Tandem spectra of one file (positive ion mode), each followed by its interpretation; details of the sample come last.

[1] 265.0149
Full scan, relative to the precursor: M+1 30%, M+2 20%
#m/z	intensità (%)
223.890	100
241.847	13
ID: Reads as inorganic or metal-containing ion. (p = 0.65). Eluted at 9.3 min. Energy setting: 35.

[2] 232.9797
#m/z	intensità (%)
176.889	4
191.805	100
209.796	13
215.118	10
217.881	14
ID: Reads as inorganic or metal-containing ion. This scan alone may not settle the call. (p = 0.78). Eluted at 8.9 min. Energy setting: 35.

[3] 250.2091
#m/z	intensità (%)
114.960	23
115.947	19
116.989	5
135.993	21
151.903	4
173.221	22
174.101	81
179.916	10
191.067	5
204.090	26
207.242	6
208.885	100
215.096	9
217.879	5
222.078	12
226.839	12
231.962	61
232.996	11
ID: Ion formula probably C13H29O4+. What was isolated is the M+1 isotope of that ion. Eluted at 8.3 min. Energy setting: 35.

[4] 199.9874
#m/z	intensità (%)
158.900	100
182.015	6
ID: Reads as inorganic or metal-containing ion. This scan alone may not settle the call. (p = 0.78). Eluted at 8.6 min. Energy setting: 35.

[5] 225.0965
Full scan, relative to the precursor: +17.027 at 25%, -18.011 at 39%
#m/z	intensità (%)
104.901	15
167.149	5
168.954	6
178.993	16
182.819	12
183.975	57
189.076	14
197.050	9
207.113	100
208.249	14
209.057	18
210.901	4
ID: Ion formula probably C8H17O7+. Another ion of the same compound would help confirm this. Much of the strong signal is not assigned to this ion. Eluted at 8.5 min. Energy setting: 35.

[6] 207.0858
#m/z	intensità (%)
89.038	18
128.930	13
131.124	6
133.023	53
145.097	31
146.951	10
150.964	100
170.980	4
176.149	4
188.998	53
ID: No annotation. The spectrum may be mixed. Eluted at 9.2 min. Energy setting: 35.

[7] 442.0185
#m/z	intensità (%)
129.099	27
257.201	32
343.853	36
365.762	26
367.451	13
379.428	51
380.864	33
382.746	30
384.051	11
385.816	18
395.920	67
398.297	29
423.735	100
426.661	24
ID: Reads as inorganic or metal-containing ion. (p = 0.65). Eluted at 8.7 min. Energy setting: 35.

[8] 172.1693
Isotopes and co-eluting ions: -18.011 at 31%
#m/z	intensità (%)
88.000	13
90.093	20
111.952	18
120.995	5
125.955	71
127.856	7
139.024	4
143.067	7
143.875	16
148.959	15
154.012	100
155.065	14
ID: Ion formula probably C10H22NO+. This scan alone may not settle the call. Much of the strong signal is not assigned to this ion. Eluted at 8.6 min. Energy setting: 35.

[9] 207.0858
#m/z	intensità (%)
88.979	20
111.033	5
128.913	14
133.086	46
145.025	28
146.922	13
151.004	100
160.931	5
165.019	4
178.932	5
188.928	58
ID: Ion formula C8H15O6+; adduct and structure open. This scan alone may not settle the call. Much of the strong signal is not assigned to this ion. The spectrum may be mixed. Eluted at 8.6 min. Energy setting: 35.

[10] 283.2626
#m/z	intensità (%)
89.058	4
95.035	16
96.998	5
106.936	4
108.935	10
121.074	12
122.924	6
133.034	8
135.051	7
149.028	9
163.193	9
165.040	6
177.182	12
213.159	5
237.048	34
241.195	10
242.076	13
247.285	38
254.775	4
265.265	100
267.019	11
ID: Ion formula probably C18H35O2+. This spectrum alone may not be enough to confirm it. Much of the strong signal is not assigned to this ion. Eluted at 9.0 min. Energy setting: 35.

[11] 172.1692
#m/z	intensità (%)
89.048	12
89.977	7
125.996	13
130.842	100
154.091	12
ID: Ion formula probably C10H22NO+. This scan alone may not settle the call. Much of the strong signal is not assigned to this ion. Eluted at 8.7 min. Energy setting: 35.

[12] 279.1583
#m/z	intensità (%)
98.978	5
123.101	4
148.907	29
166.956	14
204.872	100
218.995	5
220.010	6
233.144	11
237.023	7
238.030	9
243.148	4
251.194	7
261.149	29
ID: Ion formula probably C16H23O4+. This scan alone may not settle the call. Much of the strong signal is not assigned to this ion. Eluted at 8.4 min. Energy setting: 35.

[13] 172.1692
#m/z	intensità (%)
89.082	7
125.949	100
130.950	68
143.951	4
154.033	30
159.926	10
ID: Ion formula probably C10H22NO+. Much of the strong signal is not assigned to this ion. The spectrum may be mixed. Eluted at 9.2 min. Energy setting: 35.

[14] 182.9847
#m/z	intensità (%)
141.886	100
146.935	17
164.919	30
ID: Reads as inorganic or metal-containing ion. (p = 0.65) The spectrum may be mixed. Eluted at 8.8 min. Energy setting: 35.

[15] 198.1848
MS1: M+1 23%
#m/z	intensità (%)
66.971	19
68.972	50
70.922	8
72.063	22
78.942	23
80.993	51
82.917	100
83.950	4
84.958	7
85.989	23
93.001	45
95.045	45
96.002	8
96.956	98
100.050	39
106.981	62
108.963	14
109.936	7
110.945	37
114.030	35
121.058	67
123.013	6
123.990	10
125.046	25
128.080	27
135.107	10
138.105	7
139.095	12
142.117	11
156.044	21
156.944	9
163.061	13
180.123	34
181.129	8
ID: Ion formula probably C12H24NO+. Much of the strong signal is not assigned to this ion. Eluted at 8.7 min. Energy setting: 35.

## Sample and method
Listed for the study as a whole: Petroselinum crispum, blank sample
MS platform: LTQ-FT (Thermo Fisher Scientific)
Sample: organism: Petroselinum crispum; tissue: shoot; treatment: greenhouse grown, 34S labeled; cultivar: Paramount
Study: LC-MS analysis of parsley
